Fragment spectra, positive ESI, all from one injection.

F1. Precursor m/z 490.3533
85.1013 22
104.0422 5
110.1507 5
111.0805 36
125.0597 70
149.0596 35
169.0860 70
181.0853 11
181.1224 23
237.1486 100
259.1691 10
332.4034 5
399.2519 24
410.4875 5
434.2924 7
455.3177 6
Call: Tentative formulas, best first: C29H48NO5+, score 0.81. Assuming C29H48NO5+: fragment formulas: 455.3177 C29H43O4+, 434.2924 C25H40NO5+, 259.1691 C17H23O2+, 237.1486 C14H21O3+, 181.1224 C11H17O2+, 181.0853 C10H13O3+, 169.0860 C9H13O3+, 149.0596 C9H9O2+, 125.0597 C7H9O2+, 111.0805 C7H11O+, 85.1013 C6H13+. Retention time: 13.7 min.

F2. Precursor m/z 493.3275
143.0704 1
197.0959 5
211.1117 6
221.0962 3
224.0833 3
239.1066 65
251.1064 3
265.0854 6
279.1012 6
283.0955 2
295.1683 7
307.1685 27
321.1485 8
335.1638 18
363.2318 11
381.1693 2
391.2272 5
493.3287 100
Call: C30H46NaO4+; most likely C30H46O4 as [M+Na]+. No structure assigned. This ion alone may not settle the call. Estimated probability 0.87. Retention time: 13.9 min.
Annotated peaks: m/z 197.0959 C14H13O+; m/z 211.1117 C15H15O+; m/z 221.0962 C16H13O+; m/z 239.1066 C16H15O2+; m/z 251.1064 C17H15O2+; m/z 493.3287 C30H46NaO4+ precursor

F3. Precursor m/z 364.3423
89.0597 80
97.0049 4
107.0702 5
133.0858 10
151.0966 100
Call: [M+NH4]+ of C20H42O4; a weak lead is 2-[2-(2-tetradecoxyethoxy)ethoxy]ethanol, CCCCCCCCCCCCCCOCCOCCOCCO or something close to it. Class: Organooxygen compounds. Estimated probability 0.60. Retention time: 13.5 min.
Structure candidates for C20H42O4 [M+NH4]+, most likely first: 2-[2-(2-tetradecoxyethoxy)ethoxy]ethanol, CCCCCCCCCCCCCCOCCOCCOCCO, p=0.60; other, p=0.40
Annotated peaks: m/z 107.0702 C4H11O3+; m/z 151.0966 C6H15O4+

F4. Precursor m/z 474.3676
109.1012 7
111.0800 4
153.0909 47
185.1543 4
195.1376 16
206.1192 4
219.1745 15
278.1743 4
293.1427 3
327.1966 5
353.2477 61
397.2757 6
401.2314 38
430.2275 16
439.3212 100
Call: Tentative formulas, best first: C28H48N3O3+, score 0.11. By mass alone: 109.1012 C8H13+. Retention time: 13.4 min.

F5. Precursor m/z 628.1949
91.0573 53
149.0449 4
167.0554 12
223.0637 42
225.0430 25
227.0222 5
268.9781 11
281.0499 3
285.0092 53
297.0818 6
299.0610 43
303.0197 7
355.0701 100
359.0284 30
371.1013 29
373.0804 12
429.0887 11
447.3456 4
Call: Likely siloxane background ion. Estimated probability 0.95. Retention time: 13.7 min.

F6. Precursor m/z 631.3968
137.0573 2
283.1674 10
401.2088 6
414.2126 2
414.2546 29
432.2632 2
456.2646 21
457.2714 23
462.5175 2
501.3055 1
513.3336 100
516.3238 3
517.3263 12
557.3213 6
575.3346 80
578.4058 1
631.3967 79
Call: Tentative formulas, best first: C38H56NaO6+, score 0.08. Neutral losses: C4H8 to 575.3346. Retention time: 13.9 min.

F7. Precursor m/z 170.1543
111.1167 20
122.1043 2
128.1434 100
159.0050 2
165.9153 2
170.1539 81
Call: C10H20NO+; most likely C10H19NO as [M+H]+. No structure assigned. Estimated probability 0.87. Retention time: 13.8 min.
Annotated peaks: m/z 111.1167 C8H15+; m/z 128.1434 C8H18N+; m/z 170.1539 C10H20NO+ precursor

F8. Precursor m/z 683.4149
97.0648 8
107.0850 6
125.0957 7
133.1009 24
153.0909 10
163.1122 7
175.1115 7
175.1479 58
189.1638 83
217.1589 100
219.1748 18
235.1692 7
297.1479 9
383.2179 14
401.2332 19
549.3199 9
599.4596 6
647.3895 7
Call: Ion formula probably C40H59O9+. Estimated probability 0.57. Retention time: 13.9 min.
Annotated peaks: m/z 97.0648 C6H9O+; m/z 107.0850 C8H11+; m/z 125.0957 C8H13O+; m/z 133.1009 C10H13+; m/z 153.0909 C9H13O2+; m/z 163.1122 C11H15O+; m/z 175.1115 C12H15O+; m/z 175.1479 C13H19+; m/z 189.1638 C14H21+; m/z 217.1589 C15H21O+; m/z 219.1748 C15H23O+; m/z 235.1692 C15H23O2+; m/z 297.1479 C19H21O3+; m/z 401.2332 C24H33O5+; m/z 549.3199 C34H45O6+

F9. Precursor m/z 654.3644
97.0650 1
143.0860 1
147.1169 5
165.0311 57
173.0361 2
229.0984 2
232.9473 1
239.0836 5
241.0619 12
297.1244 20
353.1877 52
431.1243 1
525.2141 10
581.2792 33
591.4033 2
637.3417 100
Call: Tentative formulas, best first: C28H57NNaO14+, score 0.17. By mass alone: 147.1169 C11H15+. Retention time: 13.5 min.

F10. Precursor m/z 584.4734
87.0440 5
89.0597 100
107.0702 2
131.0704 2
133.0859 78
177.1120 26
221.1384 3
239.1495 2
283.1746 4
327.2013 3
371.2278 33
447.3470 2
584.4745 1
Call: [M+NH4]+ of C30H62O9; a weak lead is CCCCCCCCCCCCCCOCCOCCOCCOCCOCCOCCOCCOCCO or something close to it. Class: Organooxygen compounds. Estimated probability 0.60. Retention time: 13.4 min.
Structure candidates for C30H62O9 [M+NH4]+, most likely first: CCCCCCCCCCCCCCOCCOCCOCCOCCOCCOCCOCCOCCO, p=0.60; other, p=0.40
Annotated peaks: m/z 87.0440 C4H7O2+; m/z 89.0597 C4H9O2+; m/z 133.0859 C6H13O3+; m/z 177.1120 C8H17O4+; m/z 371.2278 C16H35O9+; m/z 584.4745 C30H66NO9+ precursor

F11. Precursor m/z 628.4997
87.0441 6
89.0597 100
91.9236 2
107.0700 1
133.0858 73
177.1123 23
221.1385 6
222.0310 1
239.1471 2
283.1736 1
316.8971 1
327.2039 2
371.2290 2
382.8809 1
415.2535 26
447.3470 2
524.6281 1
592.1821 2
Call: [M+NH4]+ of C32H66O10; a weak lead is CCCCCCCCCCCCCCOCCOCCOCCOCCOCCOCCOCCOCCOCCO or something close to it. Class: Organooxygen compounds. Estimated probability 0.66. Retention time: 13.6 min.
Structure candidates for C32H66O10 [M+NH4]+, most likely first: CCCCCCCCCCCCCCOCCOCCOCCOCCOCCOCCOCCOCCOCCO, p=0.66; other, p=0.34
Annotated peaks: m/z 87.0441 C4H7O2+; m/z 89.0597 C4H9O2+; m/z 133.0858 C6H13O3+; m/z 177.1123 C8H17O4+; m/z 221.1385 C10H21O5+; m/z 415.2535 C18H39O10+

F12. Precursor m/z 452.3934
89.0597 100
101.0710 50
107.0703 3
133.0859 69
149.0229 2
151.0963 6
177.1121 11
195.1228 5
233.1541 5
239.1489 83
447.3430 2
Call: [M+NH4]+ of C24H50O6; a weak lead is CCCCCCCCCCCCCCOCCOCCOCCOCCOCCO or something close to it. Estimated probability 0.68. Retention time: 13.5 min.
Structure candidates for C24H50O6 [M+NH4]+, most likely first: CCCCCCCCCCCCCCOCCOCCOCCOCCOCCO, p=0.68; other, p=0.32
Annotated peaks: m/z 151.0963 C6H15O4+; m/z 195.1228 C8H19O5+; m/z 239.1489 C10H23O6+

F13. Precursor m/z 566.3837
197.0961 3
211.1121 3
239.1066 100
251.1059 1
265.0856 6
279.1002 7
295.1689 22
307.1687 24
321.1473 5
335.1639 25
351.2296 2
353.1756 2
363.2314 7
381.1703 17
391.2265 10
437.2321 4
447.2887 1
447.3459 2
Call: Ion formula probably C35H52NO5+. This ion alone may not settle the call. Estimated probability 0.73. Retention time: 13.9 min.
Annotated peaks: m/z 239.1066 C16H15O2+; m/z 265.0856 C17H13O3+; m/z 279.1002 C18H15O3+; m/z 295.1689 C20H23O2+; m/z 307.1687 C21H23O2+; m/z 321.1473 C21H21O3+; m/z 335.1639 C22H23O3+; m/z 363.2314 C25H31O2+; m/z 381.1703 C23H25O5+; m/z 391.2265 C26H31O3+

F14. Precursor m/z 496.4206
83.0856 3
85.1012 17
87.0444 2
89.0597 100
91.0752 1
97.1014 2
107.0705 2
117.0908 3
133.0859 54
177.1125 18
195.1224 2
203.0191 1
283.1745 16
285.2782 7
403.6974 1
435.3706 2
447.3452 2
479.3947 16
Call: [M+NH4]+ of C26H54O7; a weak lead is 3,6,9,12,15,18-Hexaoxadotriacontan-1-ol, CCCCCCCCCCCCCCOCCOCCOCCOCCOCCOCCO or something close to it. Class: Organooxygen compounds. Estimated probability 0.59. Retention time: 13.8 min.
Structure candidates for C26H54O7 [M+NH4]+, most likely first: 3,6,9,12,15,18-Hexaoxadotriacontan-1-ol, CCCCCCCCCCCCCCOCCOCCOCCOCCOCCOCCO, p=0.59; other, p=0.41
Annotated peaks: m/z 85.1012 C6H13+; m/z 283.1745 C12H27O7+; m/z 479.3947 C26H55O7+

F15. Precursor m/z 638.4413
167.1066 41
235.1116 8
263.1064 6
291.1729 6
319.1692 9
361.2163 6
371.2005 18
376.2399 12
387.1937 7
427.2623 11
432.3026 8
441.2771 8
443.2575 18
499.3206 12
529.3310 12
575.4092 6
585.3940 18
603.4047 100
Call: C39H60NO6+; most likely C39H56O6 as [M+NH4]+. No structure assigned. Estimated probability 0.89. Retention time: 13.3 min.
Annotated peaks: m/z 167.1066 C10H15O2+; m/z 235.1116 C17H15O+; m/z 263.1064 C18H15O2+; m/z 291.1729 C21H23O+; m/z 319.1692 C22H23O2+; m/z 361.2163 C25H29O2+; m/z 376.2399 C26H32O2+•; m/z 575.4092 C38H55O4+; m/z 585.3940 C39H53O4+; m/z 603.4047 C39H55O5+

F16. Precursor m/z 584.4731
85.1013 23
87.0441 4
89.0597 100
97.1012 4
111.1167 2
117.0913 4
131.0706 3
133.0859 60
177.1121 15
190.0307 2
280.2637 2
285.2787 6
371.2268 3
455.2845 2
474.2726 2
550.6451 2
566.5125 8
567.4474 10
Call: [M+NH4]+ of C30H62O9; a weak lead is CCCCCCCCCCCCCCOCCOCCOCCOCCOCCOCCOCCOCCO or something close to it. Class: Organooxygen compounds. Estimated probability 0.65. Retention time: 13.8 min.
Structure candidates for C30H62O9 [M+NH4]+, most likely first: CCCCCCCCCCCCCCOCCOCCOCCOCCOCCOCCOCCOCCO, p=0.65; other, p=0.35
Annotated peaks: m/z 85.1013 C6H13+; m/z 89.0597 C4H9O2+; m/z 117.0913 C6H13O2+; m/z 133.0859 C6H13O3+; m/z 177.1121 C8H17O4+; m/z 285.2787 C18H37O2+; m/z 567.4474 C30H63O9+

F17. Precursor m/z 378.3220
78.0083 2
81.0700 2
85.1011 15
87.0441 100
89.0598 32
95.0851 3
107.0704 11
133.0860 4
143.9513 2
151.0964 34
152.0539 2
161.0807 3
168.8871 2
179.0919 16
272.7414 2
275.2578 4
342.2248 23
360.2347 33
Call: C20H44NO5+; most likely C20H40O5 as [M+NH4]+. No structure assigned. Estimated probability 0.88. Retention time: 13.4 min.
Annotated peaks: m/z 85.1011 C6H13+; m/z 87.0441 C4H7O2+; m/z 107.0704 C4H11O3+; m/z 151.0964 C6H15O4+; m/z 179.0919 C7H15O5+; m/z 275.2578 C16H35O3+

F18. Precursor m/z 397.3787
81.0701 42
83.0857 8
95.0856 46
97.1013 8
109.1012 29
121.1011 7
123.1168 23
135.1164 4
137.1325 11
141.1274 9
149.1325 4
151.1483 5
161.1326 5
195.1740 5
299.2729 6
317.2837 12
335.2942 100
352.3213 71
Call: Tentative formulas, best first: C24H49N2O2+, score 0.17. Neutral losses: C2H7N to 352.3213. By mass alone: 161.1326 C12H17+, 141.1274 C9H17O+, 137.1325 C10H17+, 123.1168 C9H15+, 121.1011 C9H13+, 109.1012 C8H13+, 97.1013 C7H13+, 95.0856 C7H11+, 83.0857 C6H11+, 81.0701 C6H9+. Retention time: 13.4 min.

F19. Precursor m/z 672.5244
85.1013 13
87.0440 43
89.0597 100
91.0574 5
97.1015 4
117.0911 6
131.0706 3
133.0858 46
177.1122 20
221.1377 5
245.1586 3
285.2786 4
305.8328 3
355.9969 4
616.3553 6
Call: C34H74NO11+; most likely C34H70O11 as [M+NH4]+. No structure assigned. Class: Organooxygen compounds. Estimated probability 0.88. Retention time: 13.7 min.
Structure candidates for C34H70O11 [M+NH4]+, most likely first: CCCCCCCCCCCCCCOCCOCCOCCOCCOCCOCCOCCOCCOCCOCCO, p=0.28; CCCCCCCCCCCCC(C)OCCOCCOCCOCCOCCOCCOCCOCCOCCOCCO (in silico), p=0.05; other, p=0.67
Annotated peaks: m/z 85.1013 C6H13+; m/z 87.0440 C4H7O2+; m/z 89.0597 C4H9O2+; m/z 97.1015 C7H13+; m/z 117.0911 C6H13O2+; m/z 133.0858 C6H13O3+; m/z 177.1122 C8H17O4+; m/z 221.1377 C10H21O5+

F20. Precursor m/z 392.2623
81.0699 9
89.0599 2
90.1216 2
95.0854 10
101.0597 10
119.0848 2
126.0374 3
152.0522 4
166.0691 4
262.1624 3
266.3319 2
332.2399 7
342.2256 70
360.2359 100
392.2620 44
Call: Ion formula probably C23H38NO2S+. Estimated probability 0.51. Retention time: 13.7 min.
Annotated peaks: m/z 81.0699 C6H9+; m/z 95.0854 C7H11+; m/z 101.0597 C5H9O2+; m/z 332.2399 C21H34NS+; m/z 342.2256 C22H32NS+; m/z 360.2359 C22H34NOS+; m/z 392.2620 C23H38NO2S+ precursor

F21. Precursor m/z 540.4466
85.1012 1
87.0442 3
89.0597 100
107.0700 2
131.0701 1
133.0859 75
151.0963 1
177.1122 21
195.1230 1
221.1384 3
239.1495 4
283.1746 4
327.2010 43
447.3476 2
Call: [M+NH4]+ of C28H58O8; a weak lead is CCCCCCCCCCCCCCOCCOCCOCCOCCOCCOCCOCCO or something close to it. Class: Organooxygen compounds. Estimated probability 0.61. Retention time: 13.4 min.
Structure candidates for C28H58O8 [M+NH4]+, most likely first: CCCCCCCCCCCCCCOCCOCCOCCOCCOCCOCCOCCO, p=0.61; other, p=0.39
Annotated peaks: m/z 283.1746 C12H27O7+; m/z 327.2010 C14H31O8+

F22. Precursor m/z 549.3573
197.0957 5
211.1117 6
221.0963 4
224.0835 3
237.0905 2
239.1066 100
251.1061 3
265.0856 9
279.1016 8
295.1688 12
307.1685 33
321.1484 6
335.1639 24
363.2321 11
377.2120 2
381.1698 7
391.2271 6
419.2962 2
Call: C35H49O5+; most likely C35H48O5 as [M+H]+. No structure assigned. Estimated probability 0.81. Retention time: 13.8 min.
Annotated peaks: m/z 197.0957 C14H13O+; m/z 211.1117 C15H15O+; m/z 239.1066 C16H15O2+; m/z 265.0856 C17H13O3+; m/z 279.1016 C18H15O3+; m/z 295.1688 C20H23O2+; m/z 307.1685 C21H23O2+; m/z 321.1484 C21H21O3+; m/z 335.1639 C22H23O3+; m/z 363.2321 C25H31O2+; m/z 381.1698 C23H25O5+; m/z 391.2271 C26H31O3+

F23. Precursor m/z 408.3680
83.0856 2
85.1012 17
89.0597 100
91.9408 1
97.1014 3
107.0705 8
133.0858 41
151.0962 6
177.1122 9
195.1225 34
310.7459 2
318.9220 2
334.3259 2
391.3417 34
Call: [M+NH4]+ of C22H46O5; a weak lead is 2-[2-[2-(2-tetradecoxyethoxy)ethoxy]ethoxy]ethanol, CCCCCCCCCCCCCCOCCOCCOCCOCCO or something close to it. Class: Organooxygen compounds. Estimated probability 0.68. Retention time: 13.8 min.
Structure candidates for C22H46O5 [M+NH4]+, most likely first: 2-[2-[2-(2-tetradecoxyethoxy)ethoxy]ethoxy]ethanol, CCCCCCCCCCCCCCOCCOCCOCCOCCO, p=0.68; other, p=0.32
Annotated peaks: m/z 85.1012 C6H13+; m/z 107.0705 C4H11O3+; m/z 151.0962 C6H15O4+; m/z 195.1225 C8H19O5+; m/z 391.3417 C22H47O5+

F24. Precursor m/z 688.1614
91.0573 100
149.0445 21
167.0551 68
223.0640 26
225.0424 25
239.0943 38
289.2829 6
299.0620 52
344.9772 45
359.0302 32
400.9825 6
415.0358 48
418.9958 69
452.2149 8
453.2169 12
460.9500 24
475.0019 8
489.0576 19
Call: Likely siloxane background ion. Estimated probability 0.95. Retention time: 13.8 min.

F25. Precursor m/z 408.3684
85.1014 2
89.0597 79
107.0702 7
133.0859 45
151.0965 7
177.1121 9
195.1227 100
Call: [M+NH4]+ of C22H46O5; a weak lead is 2-[2-[2-(2-tetradecoxyethoxy)ethoxy]ethoxy]ethanol, CCCCCCCCCCCCCCOCCOCCOCCOCCO or something close to it. Class: Organooxygen compounds. Estimated probability 0.64. Retention time: 13.5 min.
Structure candidates for C22H46O5 [M+NH4]+, most likely first: 2-[2-[2-(2-tetradecoxyethoxy)ethoxy]ethoxy]ethanol, CCCCCCCCCCCCCCOCCOCCOCCOCCO, p=0.64; other, p=0.36
Annotated peaks: m/z 107.0702 C4H11O3+; m/z 151.0965 C6H15O4+; m/z 195.1227 C8H19O5+
